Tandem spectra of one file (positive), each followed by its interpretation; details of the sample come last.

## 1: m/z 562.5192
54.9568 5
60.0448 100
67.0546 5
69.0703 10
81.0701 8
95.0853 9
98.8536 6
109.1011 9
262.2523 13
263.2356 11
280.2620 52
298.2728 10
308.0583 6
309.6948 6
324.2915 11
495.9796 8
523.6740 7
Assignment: Tentatively the lipid Cer 36:2;O3 (C36H69NO4, [M+H-H2O]+). Eluted at 577 s.
Peak assignments: 60.0448 C2H6NO+ | 67.0546 C5H7+ | 69.0703 C5H9+ | 81.0701 C6H9+ | 95.0853 C7H11+ | 109.1011 C8H13+ | 262.2523 C18H32N+ | 298.2728 C18H36NO2+

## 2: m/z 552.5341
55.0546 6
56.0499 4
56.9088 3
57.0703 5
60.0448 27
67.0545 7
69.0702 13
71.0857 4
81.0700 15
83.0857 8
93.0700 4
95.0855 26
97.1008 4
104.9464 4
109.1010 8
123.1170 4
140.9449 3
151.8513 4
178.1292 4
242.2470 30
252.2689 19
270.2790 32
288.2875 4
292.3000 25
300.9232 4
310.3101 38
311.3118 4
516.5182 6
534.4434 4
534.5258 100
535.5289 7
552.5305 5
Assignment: Tentatively the lipid Cer 35:1;O2 (C35H69NO3, [M+H]+). Eluted at 620 s.
Peak assignments: 55.0546 C4H7+ | 57.0703 C4H9+ | 60.0448 C2H6NO+ | 67.0545 C5H7+ | 69.0702 C5H9+ | 71.0857 C5H11+ | 81.0700 C6H9+ | 83.0857 C6H11+ | 95.0855 C7H11+ | 97.1008 C7H13+ | 109.1010 C8H13+ | 123.1170 C9H15+ | 242.2470 C15H32NO+ | 252.2689 C17H34N+ | 270.2790 C17H36NO+ | 292.3000 C20H38N+ | 310.3101 C20H40NO+ | 534.5258 C35H68NO2+ loss of H2O | 552.5305 C35H70NO3+ (precursor)

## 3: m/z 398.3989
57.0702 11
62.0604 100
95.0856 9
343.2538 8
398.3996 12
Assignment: Ion C25H52NO2+, likely [M+H]+ of C25H51NO2; structure open. Class: Organonitrogen compounds. Eluted at 573 s.
Peak assignments: 57.0702 C4H9+ | 62.0604 C2H8NO+ | 95.0856 C7H11+ | 398.3996 C25H52NO2+ (precursor)
Ranked candidates for C25H51NO2 [M+H]+: Tricosanoyl Ethanolamide, CCCCCCCCCCCCCCCCCCCCCCC(=O)NCCO, p=0.43 | other, p=0.57

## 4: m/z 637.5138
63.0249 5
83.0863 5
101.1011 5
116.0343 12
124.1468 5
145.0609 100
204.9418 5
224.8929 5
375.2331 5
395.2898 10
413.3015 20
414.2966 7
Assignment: Candidate ion formulas, none certain: C37H69N2O6+ (score 0.27, explains 60%). Fragments with one fitting formula: 145.0609 C5H9N2O3+, 116.0343 C4H6NO3+. Eluted at 595 s.

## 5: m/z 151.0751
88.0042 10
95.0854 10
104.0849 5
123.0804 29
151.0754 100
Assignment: Ion C9H11O2+, likely [M+H]+ of C9H10O2; structure open. Eluted at 593 s.
Peak assignments: 95.0854 C7H11+ loss of C2O2 | 123.0804 C8H11O+ loss of CO | 151.0754 C9H11O2+ (precursor)
Ranked candidates for C9H10O2 [M+H]+: 6a-methyl-3,6-dihydro-2H-pentalene-1,5-dione, CC12CC(=O)C=C1CCC2=O, p=0.12 | spiro[4.4]non-2-ene-1,4-dione, O=C1C=CC(=O)C12CCCC2, p=0.07 | 2-Ethyl-4-(2-furanyl)-2-propenal, CCC(C=O)=Cc1ccco1, p=0.06 | other, p=0.75

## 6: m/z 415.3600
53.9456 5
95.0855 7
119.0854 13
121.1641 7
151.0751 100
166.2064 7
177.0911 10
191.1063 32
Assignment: Candidate ion formulas, none certain: C25H51O2S+ (score 0.21, explains 77%). Fragments with one fitting formula: 119.0854 C9H11+, 95.0855 C7H11+. Eluted at 569 s.

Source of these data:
Organism: Homo sapiens
MS platform: Q Exactive
Preparation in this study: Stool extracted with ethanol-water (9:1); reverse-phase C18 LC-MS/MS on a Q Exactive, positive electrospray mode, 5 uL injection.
Time: visit 2
Extract: ethanol-water (9:1)
Material: stool
Treatment: sleep restriction/sleep loss
Method: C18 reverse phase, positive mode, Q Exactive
Dataset: ONR Primary - Stool
